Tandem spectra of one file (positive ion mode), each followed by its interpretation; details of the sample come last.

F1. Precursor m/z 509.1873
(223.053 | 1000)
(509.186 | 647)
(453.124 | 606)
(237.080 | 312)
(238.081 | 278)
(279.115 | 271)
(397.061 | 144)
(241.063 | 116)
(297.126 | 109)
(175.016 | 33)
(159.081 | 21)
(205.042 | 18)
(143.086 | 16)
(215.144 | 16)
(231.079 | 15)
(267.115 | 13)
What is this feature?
Likely metal adduct ion. Estimated probability 0.66. Retention 726 s.

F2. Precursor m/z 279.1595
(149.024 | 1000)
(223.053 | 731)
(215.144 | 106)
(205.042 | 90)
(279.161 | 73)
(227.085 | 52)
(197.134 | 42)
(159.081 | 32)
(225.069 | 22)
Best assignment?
[M+H]+ of C16H22O4; a weak lead is Dibutyl phthalate, CCCCOC(=O)c1ccccc1C(=O)OCCCC or something close to it. Estimated probability 0.52. Retention 727 s.
Ranked candidates for C16H22O4 [M+H]+: Dibutyl phthalate, CCCCOC(=O)c1ccccc1C(=O)OCCCC (0.52); Diisobutyl phthalate, CC(C)COC(=O)c1ccccc1C(=O)OCC(C)C (0.09); Octyl hydrogen phthalate, CCCCCCCCOC(=O)c1ccccc1C(=O)O (0.04); other (0.35)
Assigned peaks: 279.161 = precursor; 215.144 = C15H19O+ loss of CH2O2 + H2O; 197.134 = C15H17+ loss of CH6O4; 149.024 = C8H5O3+

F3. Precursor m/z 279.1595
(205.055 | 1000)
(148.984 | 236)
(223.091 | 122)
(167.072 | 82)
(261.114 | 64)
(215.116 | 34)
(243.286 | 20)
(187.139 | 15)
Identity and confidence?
The ion is C16H23O4+. This scan alone may not settle the call. Much of the strong signal is not assigned to this ion. Retention 728 s.

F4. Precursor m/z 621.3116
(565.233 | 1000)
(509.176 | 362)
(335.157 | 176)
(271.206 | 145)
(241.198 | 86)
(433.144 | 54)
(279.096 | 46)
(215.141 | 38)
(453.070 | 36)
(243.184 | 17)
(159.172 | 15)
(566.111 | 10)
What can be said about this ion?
The ion is C33H51O7P2+. This scan alone may not settle the call. Much of the strong signal is not assigned to this ion. Retention 730 s.

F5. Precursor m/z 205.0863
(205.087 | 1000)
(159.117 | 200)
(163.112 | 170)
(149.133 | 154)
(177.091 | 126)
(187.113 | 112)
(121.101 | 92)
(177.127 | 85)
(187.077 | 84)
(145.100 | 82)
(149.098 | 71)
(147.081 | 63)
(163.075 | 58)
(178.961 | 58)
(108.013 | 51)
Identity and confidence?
Best ion formula, uncertain: C12H13O3+. This scan alone may not settle the call. Retention 739 s.

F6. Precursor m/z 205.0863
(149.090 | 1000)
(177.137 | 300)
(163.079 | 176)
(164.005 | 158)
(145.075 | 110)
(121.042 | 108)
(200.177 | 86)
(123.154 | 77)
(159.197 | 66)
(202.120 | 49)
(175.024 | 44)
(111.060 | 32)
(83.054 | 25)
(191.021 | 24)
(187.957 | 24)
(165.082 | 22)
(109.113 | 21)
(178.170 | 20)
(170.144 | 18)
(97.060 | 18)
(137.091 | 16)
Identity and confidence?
Best ion formula, uncertain: C12H13O3+. This scan alone may not settle the call. Much of the strong signal is not assigned to this ion. Retention 740 s.

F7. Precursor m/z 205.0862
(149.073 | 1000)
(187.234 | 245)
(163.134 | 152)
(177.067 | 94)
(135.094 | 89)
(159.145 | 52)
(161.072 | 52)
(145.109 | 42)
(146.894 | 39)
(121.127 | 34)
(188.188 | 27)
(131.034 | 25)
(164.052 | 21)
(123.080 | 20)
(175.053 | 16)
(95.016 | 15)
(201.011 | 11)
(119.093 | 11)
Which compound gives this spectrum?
Best ion formula, uncertain: C12H13O3+. This scan alone may not settle the call. Much of the strong signal is not assigned to this ion. Retention 755 s.

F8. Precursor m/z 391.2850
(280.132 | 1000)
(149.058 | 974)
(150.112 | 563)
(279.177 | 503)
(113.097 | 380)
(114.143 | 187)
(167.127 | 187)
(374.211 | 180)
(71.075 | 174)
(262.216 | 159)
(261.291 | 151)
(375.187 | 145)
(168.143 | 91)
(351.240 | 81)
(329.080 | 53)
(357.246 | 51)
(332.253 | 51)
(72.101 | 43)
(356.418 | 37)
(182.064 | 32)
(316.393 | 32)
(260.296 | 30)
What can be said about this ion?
Best ion formula, uncertain: C24H39O4+. Much of the strong signal is not assigned to this ion. Retention 757 s.

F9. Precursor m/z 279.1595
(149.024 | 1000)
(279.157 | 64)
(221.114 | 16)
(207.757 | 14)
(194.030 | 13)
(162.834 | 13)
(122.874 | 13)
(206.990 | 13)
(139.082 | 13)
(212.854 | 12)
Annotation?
C16H23O4+; most likely C16H22O4 as [M+H]+. No structure assigned. Class: Benzene and substituted derivatives. Estimated probability 0.85. Retention 764 s.
Ranked candidates for C16H22O4 [M+H]+: Diisobutyl phthalate, CC(C)COC(=O)c1ccccc1C(=O)OCC(C)C (0.30); Dibutyl phthalate, CCCCOC(=O)c1ccccc1C(=O)OCCCC (0.07); Octyl hydrogen phthalate, CCCCCCCCOC(=O)c1ccccc1C(=O)O (0.06); other (0.57)
Assigned peaks: 279.157 = precursor; 149.024 = C8H5O3+

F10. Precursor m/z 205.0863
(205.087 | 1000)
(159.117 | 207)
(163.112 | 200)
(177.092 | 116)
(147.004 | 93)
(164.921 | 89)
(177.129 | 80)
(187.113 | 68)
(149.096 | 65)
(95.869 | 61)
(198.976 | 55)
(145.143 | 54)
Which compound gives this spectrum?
Best ion formula, uncertain: C12H13O3+. This scan alone may not settle the call. Retention 767 s.

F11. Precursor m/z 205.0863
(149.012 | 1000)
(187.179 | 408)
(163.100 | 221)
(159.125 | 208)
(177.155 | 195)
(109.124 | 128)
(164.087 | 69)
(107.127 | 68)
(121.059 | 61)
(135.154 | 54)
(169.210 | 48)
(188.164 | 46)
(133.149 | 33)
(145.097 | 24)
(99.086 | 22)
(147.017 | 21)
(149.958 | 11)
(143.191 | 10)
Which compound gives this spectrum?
Best ion formula, uncertain: C12H13O3+. This scan alone may not settle the call. Much of the strong signal is not assigned to this ion. Retention 768 s.

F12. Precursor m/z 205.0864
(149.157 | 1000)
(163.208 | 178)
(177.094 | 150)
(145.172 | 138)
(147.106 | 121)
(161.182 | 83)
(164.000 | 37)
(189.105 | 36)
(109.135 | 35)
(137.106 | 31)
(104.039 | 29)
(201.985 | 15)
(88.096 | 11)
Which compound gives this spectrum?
Best ion formula, uncertain: C12H13O3+. This scan alone may not settle the call. Much of the strong signal is not assigned to this ion. Retention 778 s.

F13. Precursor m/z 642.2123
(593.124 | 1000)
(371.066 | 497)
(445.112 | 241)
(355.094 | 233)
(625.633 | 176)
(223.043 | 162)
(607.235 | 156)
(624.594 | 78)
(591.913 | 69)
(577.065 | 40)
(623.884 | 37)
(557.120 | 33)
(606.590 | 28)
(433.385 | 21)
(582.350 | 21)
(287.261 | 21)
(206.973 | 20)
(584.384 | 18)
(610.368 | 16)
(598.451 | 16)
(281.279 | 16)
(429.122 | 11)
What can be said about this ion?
Likely siloxane background ion. This scan alone may not settle the call. Estimated probability 0.93. Retention 781 s.

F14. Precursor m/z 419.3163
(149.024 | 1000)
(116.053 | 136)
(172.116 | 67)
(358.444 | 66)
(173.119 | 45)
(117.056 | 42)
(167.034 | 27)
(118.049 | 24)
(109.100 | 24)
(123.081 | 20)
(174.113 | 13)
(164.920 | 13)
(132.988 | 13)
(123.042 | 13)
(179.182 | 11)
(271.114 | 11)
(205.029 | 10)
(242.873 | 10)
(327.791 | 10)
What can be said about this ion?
C26H43O4+; most likely C26H42O4 as [M+H]+. No structure assigned. Estimated probability 0.85. Retention 782 s.
Ranked candidates for C26H42O4 [M+H]+: Diisononyl phthalate, CC(C)CCCCCCOC(=O)c1ccccc1C(=O)OCCCCCCC(C)C (0.17); Octyl decyl phthalate, CCCCCCCCCCOC(=O)c1ccccc1C(=O)OCCCCCCCC (0.06); Dinonyl phthalate, CCCCCCCCCOC(=O)c1ccccc1C(=O)OCCCCCCCCC (0.06); bis(2-ethylheptyl) benzene-1,2-dicarboxylate, CCCCCC(CC)COC(=O)c1ccccc1C(=O)OCC(CC)CCCCC (0.04); 1-O-heptyl 2-O-(9-methyldecyl) benzene-1,2-dicarboxylate, CCCCCCCOC(=O)c1ccccc1C(=O)OCCCCCCCCC(C)C (0.03); other (0.64)
Assigned peaks: 149.024 = C8H5O3+

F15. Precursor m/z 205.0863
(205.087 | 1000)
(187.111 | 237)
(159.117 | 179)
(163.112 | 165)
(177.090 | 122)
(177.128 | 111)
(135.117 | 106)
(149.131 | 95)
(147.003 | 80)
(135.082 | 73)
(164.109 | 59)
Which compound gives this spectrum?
Best ion formula, uncertain: C12H13O3+. This scan alone may not settle the call. Retention 787 s.

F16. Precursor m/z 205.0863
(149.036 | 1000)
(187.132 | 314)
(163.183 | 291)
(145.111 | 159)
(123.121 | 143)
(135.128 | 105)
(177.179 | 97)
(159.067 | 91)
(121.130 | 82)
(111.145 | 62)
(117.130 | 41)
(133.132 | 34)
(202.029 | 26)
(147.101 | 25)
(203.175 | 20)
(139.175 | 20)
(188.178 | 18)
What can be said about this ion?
Best ion formula, uncertain: C12H13O3+. This scan alone may not settle the call. Much of the strong signal is not assigned to this ion. Retention 788 s.

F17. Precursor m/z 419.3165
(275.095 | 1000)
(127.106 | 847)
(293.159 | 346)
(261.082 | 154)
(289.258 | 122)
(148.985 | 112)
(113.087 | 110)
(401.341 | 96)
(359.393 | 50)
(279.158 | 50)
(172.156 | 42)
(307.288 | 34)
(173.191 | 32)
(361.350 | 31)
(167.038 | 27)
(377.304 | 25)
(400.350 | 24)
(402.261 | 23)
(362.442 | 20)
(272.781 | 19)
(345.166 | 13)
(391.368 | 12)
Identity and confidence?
Best ion formula, uncertain: C26H43O4+. This scan alone may not settle the call. Much of the strong signal is not assigned to this ion. Retention 791 s.

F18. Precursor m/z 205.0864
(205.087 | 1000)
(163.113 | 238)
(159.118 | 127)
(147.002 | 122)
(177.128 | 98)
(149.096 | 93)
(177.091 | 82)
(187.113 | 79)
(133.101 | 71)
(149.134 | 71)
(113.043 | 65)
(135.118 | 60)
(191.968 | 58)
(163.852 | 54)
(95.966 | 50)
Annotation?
Best ion formula, uncertain: C12H13O3+. This scan alone may not settle the call. Retention 796 s.

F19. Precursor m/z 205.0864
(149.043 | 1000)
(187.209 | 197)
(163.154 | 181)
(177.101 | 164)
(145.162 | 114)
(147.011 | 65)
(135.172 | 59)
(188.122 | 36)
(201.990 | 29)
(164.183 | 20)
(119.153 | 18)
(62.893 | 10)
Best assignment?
Best ion formula, uncertain: C12H13O3+. This scan alone may not settle the call. Much of the strong signal is not assigned to this ion. Retention 797 s.

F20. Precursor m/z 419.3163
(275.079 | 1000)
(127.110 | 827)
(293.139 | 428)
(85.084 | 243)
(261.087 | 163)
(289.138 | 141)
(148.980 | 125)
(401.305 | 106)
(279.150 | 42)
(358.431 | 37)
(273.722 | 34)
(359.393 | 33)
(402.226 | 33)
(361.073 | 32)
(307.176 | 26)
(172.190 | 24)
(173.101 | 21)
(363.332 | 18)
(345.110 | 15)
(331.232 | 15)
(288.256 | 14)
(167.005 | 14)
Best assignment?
The ion is C26H43O4+. This scan alone may not settle the call. Much of the strong signal is not assigned to this ion. Retention 800 s.

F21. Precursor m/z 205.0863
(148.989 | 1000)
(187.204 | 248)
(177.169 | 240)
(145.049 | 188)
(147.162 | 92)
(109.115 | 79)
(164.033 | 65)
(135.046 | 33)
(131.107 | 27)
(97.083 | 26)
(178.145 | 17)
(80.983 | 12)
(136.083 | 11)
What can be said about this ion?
Best ion formula, uncertain: C12H13O3+. This scan alone may not settle the call. Much of the strong signal is not assigned to this ion. Retention 805 s.

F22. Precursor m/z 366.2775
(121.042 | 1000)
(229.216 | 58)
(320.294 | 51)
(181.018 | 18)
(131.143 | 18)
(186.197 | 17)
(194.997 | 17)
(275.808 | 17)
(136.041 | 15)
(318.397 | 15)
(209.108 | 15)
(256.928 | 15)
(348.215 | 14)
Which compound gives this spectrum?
Ranked ion formulas (unconfirmed): C18H41NO4P+ (score 0.45, explains 46%). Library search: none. Retention 810 s.

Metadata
Acquired on: LTQ Velos ETD
Run type: pooled QC
Method: LC-MS/MS lipidomics, positive mode
Title: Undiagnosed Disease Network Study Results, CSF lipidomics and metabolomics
